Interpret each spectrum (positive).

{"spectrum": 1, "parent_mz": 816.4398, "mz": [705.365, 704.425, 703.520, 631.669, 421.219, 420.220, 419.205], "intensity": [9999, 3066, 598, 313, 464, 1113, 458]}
Best ion formula, uncertain: C51H60NO8+. The selected precursor is its M+2 isotope peak. Observed at 400 s.

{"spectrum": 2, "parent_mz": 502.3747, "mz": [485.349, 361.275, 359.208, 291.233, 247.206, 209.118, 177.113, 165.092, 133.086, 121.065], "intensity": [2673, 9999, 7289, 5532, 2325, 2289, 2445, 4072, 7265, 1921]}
Ion formula C27H52NO7+; adduct and structure open. (p = 0.95). Observed at 413 s.
Peak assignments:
- m/z 121.065 C8H9O+
- m/z 165.092 C10H13O2+
- m/z 209.118 C12H17O3+
- m/z 247.206 C17H27O+
- m/z 359.208 C18H31O7+
- m/z 485.349 C27H49O7+ (NH3 lost)

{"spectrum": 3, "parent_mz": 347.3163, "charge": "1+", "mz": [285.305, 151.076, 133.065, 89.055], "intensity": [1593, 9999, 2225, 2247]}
Best ion formula, uncertain: C20H43O4+. A better scan would help confirm this. Observed at 407 s.

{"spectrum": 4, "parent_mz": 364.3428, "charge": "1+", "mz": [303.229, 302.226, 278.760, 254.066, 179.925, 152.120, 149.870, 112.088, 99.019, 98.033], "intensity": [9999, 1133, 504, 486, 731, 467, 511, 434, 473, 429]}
Best ion formula, uncertain: C20H46NO4+. Another ion of the same compound would help confirm this. Much of the strong signal is not assigned to this ion. Observed at 405 s.

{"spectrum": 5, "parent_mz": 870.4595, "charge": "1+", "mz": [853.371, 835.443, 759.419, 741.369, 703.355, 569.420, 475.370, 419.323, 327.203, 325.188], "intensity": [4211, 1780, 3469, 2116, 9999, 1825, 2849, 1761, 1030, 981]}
Best ion formula, uncertain: C54H64NO9+. A better scan would help confirm this. Observed at 414 s.

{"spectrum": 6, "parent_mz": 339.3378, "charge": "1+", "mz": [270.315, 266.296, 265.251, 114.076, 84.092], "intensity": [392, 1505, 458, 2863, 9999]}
Best ion formula, uncertain: C21H43N2O+. A better scan would help confirm this. Observed at 426 s.

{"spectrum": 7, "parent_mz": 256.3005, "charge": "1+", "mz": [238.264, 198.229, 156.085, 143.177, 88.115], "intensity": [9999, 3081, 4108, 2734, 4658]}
Best ion formula, uncertain: C17H38N+. Much of the strong signal is not assigned to this ion. Observed at 414 s.

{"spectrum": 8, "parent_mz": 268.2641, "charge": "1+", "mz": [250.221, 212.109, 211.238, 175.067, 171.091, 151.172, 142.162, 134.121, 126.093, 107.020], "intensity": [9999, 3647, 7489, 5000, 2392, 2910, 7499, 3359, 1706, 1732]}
Best ion formula, uncertain: C17H34NO+. A better scan would help confirm this. Much of the strong signal is not assigned to this ion. Observed at 421 s.

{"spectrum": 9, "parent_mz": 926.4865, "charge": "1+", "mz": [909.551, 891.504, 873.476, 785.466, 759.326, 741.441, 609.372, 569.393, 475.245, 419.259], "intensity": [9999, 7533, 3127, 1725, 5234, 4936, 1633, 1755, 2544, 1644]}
Ion formula C57H68NO10+; adduct and structure open. A better scan would help confirm this. Observed at 427 s.

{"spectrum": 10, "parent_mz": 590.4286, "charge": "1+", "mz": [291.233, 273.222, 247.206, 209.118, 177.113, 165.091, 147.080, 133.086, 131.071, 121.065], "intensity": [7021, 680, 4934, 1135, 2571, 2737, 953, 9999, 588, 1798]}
Tentatively CCCCCCCCCc1ccc(OCCOCCOCCOCCOCCOCCOCCOCCO)cc1 or a related isomer (C31H56O9, [M+NH4]+). (p = 0.52). Observed at 429 s.
Structure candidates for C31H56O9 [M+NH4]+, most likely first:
- CCCCCCCCCc1ccc(OCCOCCOCCOCCOCCOCCOCCOCCO)cc1 (0.29)
- CCC(C)CCC(CC)c1ccc(OCCOCCOCCOCCOCCOCCOCCOCCO)cc1 (0.04)
- CCCCCCC(C)(C)c1ccc(OCCOCCOCCOCCOCCOCCOCCOCCO)cc1 (0.04)
- CCCCC(CCCC)c1ccc(OCCOCCOCCOCCOCCOCCOCCOCCO)cc1 (0.03)
- not listed (0.60)
Peak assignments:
- m/z 121.065 C8H9O+
- m/z 131.071 C6H11O3+
- m/z 147.080 C10H11O+
- m/z 165.091 C10H13O2+
- m/z 209.118 C12H17O3+
- m/z 247.206 C17H27O+
- m/z 273.222 C19H29O+
- m/z 291.233 C19H31O2+

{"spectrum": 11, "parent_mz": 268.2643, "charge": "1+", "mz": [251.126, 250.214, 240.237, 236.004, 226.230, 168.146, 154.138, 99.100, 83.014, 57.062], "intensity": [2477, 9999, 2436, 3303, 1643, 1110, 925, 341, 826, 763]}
Best ion formula, uncertain: C17H34NO+. A better scan would help confirm this. Much of the strong signal is not assigned to this ion. Observed at 392 s.

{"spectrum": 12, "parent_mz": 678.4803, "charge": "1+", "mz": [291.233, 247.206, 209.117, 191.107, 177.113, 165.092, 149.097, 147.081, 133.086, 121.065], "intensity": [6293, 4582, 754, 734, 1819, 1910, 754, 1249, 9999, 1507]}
Tentatively CCCCCCCCCc1ccc(OCCOCCOCCOCCOCCOCCOCCOCCOCCOCCO)cc1 or a related isomer (C35H64O11, [M+NH4]+). Likely class: Phenol ethers. (p = 0.53). Observed at 395 s.
Structure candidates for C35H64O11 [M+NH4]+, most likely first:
- CCCCCCCCCc1ccc(OCCOCCOCCOCCOCCOCCOCCOCCOCCOCCO)cc1 (0.34)
- CC(C)CC(C)CC(C)c1ccc(OCCOCCOCCOCCOCCOCCOCCOCCOCCOCCO)cc1 (0.06)
- CCC(C)CCC(CC)c1ccc(OCCOCCOCCOCCOCCOCCOCCOCCOCCOCCO)cc1 (0.06)
- CCCCCCC(C)(C)c1ccc(OCCOCCOCCOCCOCCOCCOCCOCCOCCOCCO)cc1 (0.04)
- CC(C)CCCCCCc1ccc(OCCOCCOCCOCCOCCOCCOCCOCCOCCOCCO)cc1 (0.03)
- not listed (0.47)
Peak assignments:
- m/z 121.065 C8H9O+
- m/z 133.086 C6H13O3+
- m/z 147.081 C10H11O+
- m/z 149.097 C10H13O+
- m/z 165.092 C10H13O2+
- m/z 177.113 C8H17O4+
- m/z 191.107 C12H15O2+
- m/z 247.206 C17H27O+
- m/z 291.233 C19H31O2+

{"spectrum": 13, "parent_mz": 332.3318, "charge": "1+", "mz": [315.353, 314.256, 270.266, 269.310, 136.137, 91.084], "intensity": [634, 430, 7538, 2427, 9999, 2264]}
Best ion formula, uncertain: C23H42N+. A better scan would help confirm this. Much of the strong signal is not assigned to this ion. Observed at 424 s.

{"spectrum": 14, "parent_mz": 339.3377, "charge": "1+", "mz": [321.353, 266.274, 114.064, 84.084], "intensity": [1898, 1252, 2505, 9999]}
Ion formula C21H43N2O+; adduct and structure open. A better scan would help confirm this. Much of the strong signal is not assigned to this ion. Observed at 406 s.

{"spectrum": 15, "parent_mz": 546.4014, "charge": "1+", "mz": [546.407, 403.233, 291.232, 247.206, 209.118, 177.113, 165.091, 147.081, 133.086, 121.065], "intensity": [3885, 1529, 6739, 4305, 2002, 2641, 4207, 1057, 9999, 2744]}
Tentatively CCCCCCCCCc1ccc(OCCOCCOCCOCCOCCOCCOCCO)cc1 or a related isomer (C29H52O8, [M+NH4]+). (p = 0.51). Observed at 411 s.
Structure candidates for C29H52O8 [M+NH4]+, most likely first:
- CCCCCCCCCc1ccc(OCCOCCOCCOCCOCCOCCOCCO)cc1 (0.21)
- CCCCCCC(C)(C)c1ccc(OCCOCCOCCOCCOCCOCCOCCO)cc1 (0.17)
- not listed (0.62)
Peak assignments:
- m/z 121.065 C8H9O+
- m/z 147.081 C10H11O+
- m/z 165.091 C10H13O2+
- m/z 209.118 C12H17O3+
- m/z 247.206 C17H27O+
- m/z 291.232 C19H31O2+
- m/z 403.233 C20H35O8+
- m/z 546.407 C29H56NO8+ (precursor)

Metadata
Organism: Homo sapiens
MS platform: LTQ Orbitrap Velos
Study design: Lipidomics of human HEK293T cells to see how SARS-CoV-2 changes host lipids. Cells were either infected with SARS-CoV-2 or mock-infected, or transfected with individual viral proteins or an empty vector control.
Strain: HEK293T
Time: 48 h
Treatment: viral protein ORF3a plasmid
Material: cells
Title: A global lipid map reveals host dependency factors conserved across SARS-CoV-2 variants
